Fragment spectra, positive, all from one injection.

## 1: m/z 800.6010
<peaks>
355.263: 100% [C24H35O2+]
356.265: 38%
783.567: 15%
357.272: 14%
747.558: 11% [C48H75O6+ (loss of 2 H2O + NH3)]
800.611: 11% [precursor]
373.272: 9% [C24H37O3+]
259.168: 9% [C17H23O2+]
729.549: 8%
319.244: 8%
784.583: 7%
413.260: 7%
727.539: 6%
765.565: 6% [C48H77O7+ (loss of H2O + NH3)]
</peaks>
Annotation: Tentatively CC(CCC(=O)OC1CCC2(C)C(C1)CC(O)C1C2CC(O)C2(C)C(C(C)CCC(=O)O)CCC12)C1CCC2C3C(O)CC4CC(O)CCC4(C)C3CCC12C or a related isomer (C48H78O8, [M+NH4]+). Likely class: Steroids and steroid derivatives. Estimated probability 0.51. RT = 8.7 min.
Candidates for C48H78O8 [M+NH4]+, with the chance of each: CC(CCC(=O)O)C1CCC2C3C(O)CC4CC(OC(=O)CCC(C)C5CCC6C7C(O)CC8CC(O)CCC8(C)C7CC(O)C56C)CCC4(C)C3CCC12C: 30%; CC(CCC(=O)OC1CCC2(C)C(C1)CC(O)C1C2CC(O)C2(C)C(C(C)CCC(=O)O)CCC12)C1CCC2C3C(O)CC4CC(O)CCC4(C)C3CCC12C: 27%; CC(CCC(=O)OC1CCC2(C)C(C1)CC(O)C1C2CC(O)C2(C)C(C(C)CCC(=O)O)CCC12)C1CCC2C3CCC4CC(O)CCC4(C)C3CC(O)C12C: 14%; something else: 29%

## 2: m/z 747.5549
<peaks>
357.279: 100% [C24H37O2+]
355.262: 65% [C24H35O2+]
358.282: 47%
373.272: 37% [C24H37O3+]
711.536: 29% [C48H71O4+ (loss of 2 H2O)]
201.164: 24% [C15H21+]
356.269: 22% [C24H36O2+•]
729.541: 22% [C48H73O5+ (loss of H2O)]
391.282: 18% [C24H39O4+]
275.198: 14%
167.105: 13%
159.115: 13%
235.171: 12%
712.535: 12%
</peaks>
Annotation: Tentatively CC(CCC(=O)O)C1CCC2C3C(O)CC4CC(OC(=O)CCC(C)C5CCC6C7C(O)CC8CC(O)CCC8(C)C7CC(O)C56C)CCC4(C)C3CCC12C or a related isomer (C48H78O8, [M+H-2H2O]+). Likely class: Steroids and steroid derivatives. Estimated probability 0.50. RT = 8.7 min

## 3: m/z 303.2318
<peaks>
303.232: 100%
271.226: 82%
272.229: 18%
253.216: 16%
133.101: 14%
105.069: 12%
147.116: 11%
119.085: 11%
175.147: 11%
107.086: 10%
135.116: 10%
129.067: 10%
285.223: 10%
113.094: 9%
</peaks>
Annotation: Ion formula C20H31O2+; adduct and structure open. RT = 8.8 min

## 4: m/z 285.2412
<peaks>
271.226: 100% [C16H31O3+ (loss of CH2)]
253.216: 34% [C16H29O2+ (loss of CH4O)]
225.220: 26% [C15H29O+ (loss of C2H4O2)]
217.195: 25% [C16H25+ (loss of CH8O3)]
235.205: 19% [C16H27O+ (loss of CH6O2)]
272.229: 14%
113.096: 10% [C7H13O+]
153.125: 8%
165.126: 7%
161.131: 7%
254.220: 7%
95.086: 7% [C7H11+]
226.225: 6%
147.115: 6%
</peaks>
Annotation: Likely formula C17H32O3 ([M+H]+, ion C17H33O3+). Likely class: Fatty Acyls. Estimated probability 0.82. RT = 8.8 min

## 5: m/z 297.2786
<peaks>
263.235: 100% [C18H31O+ (loss of CH6O)]
245.226: 75% [C18H29+ (loss of CH8O2)]
264.241: 49%
109.101: 44% [C8H13+]
246.227: 37%
149.133: 31% [C11H17+]
135.117: 28% [C10H15+]
163.146: 26%
247.239: 25%
161.133: 23% [C12H17+]
147.118: 21% [C11H15+]
133.101: 21% [C10H13+]
165.163: 21% [C12H21+]
295.264: 21%
</peaks>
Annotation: Likely formula C19H36O2 ([M+H]+, ion C19H37O2+). Estimated probability 0.90. RT = 8.9 min

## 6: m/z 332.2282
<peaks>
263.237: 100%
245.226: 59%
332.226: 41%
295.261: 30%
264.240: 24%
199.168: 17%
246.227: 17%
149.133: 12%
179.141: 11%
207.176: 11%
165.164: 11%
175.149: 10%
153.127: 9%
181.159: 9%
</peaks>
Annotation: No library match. No formula scored well. RT = 8.9 min

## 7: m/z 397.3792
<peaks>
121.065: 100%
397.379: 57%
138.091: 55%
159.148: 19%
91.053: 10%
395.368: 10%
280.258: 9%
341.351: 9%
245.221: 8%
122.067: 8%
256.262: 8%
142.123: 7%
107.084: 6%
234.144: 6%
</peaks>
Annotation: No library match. Formula candidates: C24H49N2O2+, score 0.74. Top candidate: [M+H]+ of C24H48N2O2. Under C24H49N2O2+: fragments: 341.351 C21H45N2O+, 256.262 C16H34NO+, 245.221 C13H29N2O2+, 159.148 C8H19N2O+, 142.123 C8H16NO+, 138.091 C8H12NO+, 121.065 C8H9O+. RT = 9.1 min

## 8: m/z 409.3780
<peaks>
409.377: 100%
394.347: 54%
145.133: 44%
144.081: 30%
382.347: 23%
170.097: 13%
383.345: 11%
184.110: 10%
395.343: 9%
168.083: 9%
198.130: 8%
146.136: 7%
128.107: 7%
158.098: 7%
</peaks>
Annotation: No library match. No formula scored well. Fragments with one fitting formula: 170.097 C12H12N+, 144.081 C10H10N+, 128.107 C7H14NO+. RT = 9.2 min

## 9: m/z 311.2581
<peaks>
279.232: 100% [C18H31O2+ (loss of CH4O)]
261.222: 29% [C18H29O+ (loss of CH6O2)]
280.234: 24%
311.261: 16% [precursor]
109.101: 11% [C8H13+]
121.101: 8% [C9H13+]
93.069: 8% [C7H9+]
262.223: 8%
107.085: 7% [C8H11+]
217.140: 7%
95.085: 7% [C7H11+]
159.117: 7% [C12H15+]
169.122: 6% [C10H17O2+]
131.084: 6%
</peaks>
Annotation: A weak lead: FA 18:2;O methyl ester, C19H34O3, [M+H]+. Estimated probability 0.59. RT = 9.2 min

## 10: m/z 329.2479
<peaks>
329.248: 100% [precursor]
313.274: 13%
131.085: 13% [C10H11+]
239.236: 12%
161.132: 11% [C12H17+]
145.101: 11% [C11H13+]
159.116: 10% [C12H15+]
119.086: 10% [C9H11+]
311.235: 10% [C22H31O+ (loss of H2O)]
175.147: 9% [C13H19+]
121.100: 8% [C9H13+]
147.117: 8% [C11H15+]
133.101: 8% [C10H13+]
173.131: 8% [C13H17+]
</peaks>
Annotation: Ion formula C22H33O2+; adduct and structure open. Estimated probability 1.00. RT = 9.2 min

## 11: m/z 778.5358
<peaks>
184.073: 100% [C5H15NO4P+]
778.534: 29% [precursor]
146.982: 13%
124.997: 11%
379.280: 9%
380.288: 7%
140.065: 7%
597.464: 6%
573.494: 6%
423.299: 5%
774.537: 5%
</peaks>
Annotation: Likely formula C44H76NO8P ([M+H]+, ion C44H77NO8P+). Likely class: Glycerophospholipids. Estimated probability 0.87. RT = 9.3 min

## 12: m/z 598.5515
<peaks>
200.164: 100% [C11H22NO2+]
598.551: 83% [precursor]
382.369: 7% [C24H48NO2+]
201.169: 6%
383.370: 5%
98.060: 5% [C5H8NO+]
182.152: 5%
242.284: 4% [C16H36N+]
271.240: 4%
</peaks>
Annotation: Tentative composition C35H72N3O4+. Estimated probability 0.50. RT = 9.3 min

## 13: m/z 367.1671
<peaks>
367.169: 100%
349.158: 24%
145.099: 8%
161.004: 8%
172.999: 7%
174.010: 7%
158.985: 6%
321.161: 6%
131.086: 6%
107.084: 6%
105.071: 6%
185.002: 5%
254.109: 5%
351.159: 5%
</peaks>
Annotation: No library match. No formula scored well. Neutral losses: CH2O2 to 321.161. Fragments with one fitting formula: 131.086 C10H11+. RT = 9.4 min

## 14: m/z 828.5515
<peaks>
828.551: 100% [precursor]
146.981: 62% [C2H5NaO4P+]
645.484: 27%
646.487: 14%
623.502: 9%
769.479: 7% [C43H71NaO8P+ (loss of C3H9N)]
513.235: 6% [C27H39NaO6P+]
624.505: 6% [C35H72NNaO4P+]
239.237: 4% [C16H31O+]
131.085: 4% [C10H11+]
164.992: 4% [C2H7NaO5P+]
184.072: 4%
647.493: 4%
161.138: 3%
</peaks>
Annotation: Ion formula C46H80NNaO8P+; adduct and structure open. Likely class: Glycerophospholipids. Estimated probability 0.98. RT = 9.4 min

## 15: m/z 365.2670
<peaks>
365.267: 100% [precursor]
305.248: 6% [C20H33O2+ (loss of H5NaO2)]
349.154: 2%
183.023: 2%
363.286: 2%
</peaks>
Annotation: Tentative composition C20H38NaO4+. This ion alone may not settle the call. Estimated probability 0.86. RT = 9.4 min

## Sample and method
Source: Homo sapiens
Acquired on: maXis
Study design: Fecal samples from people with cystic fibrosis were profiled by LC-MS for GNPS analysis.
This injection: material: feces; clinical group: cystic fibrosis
Dataset: CF Fecal study
MassIVE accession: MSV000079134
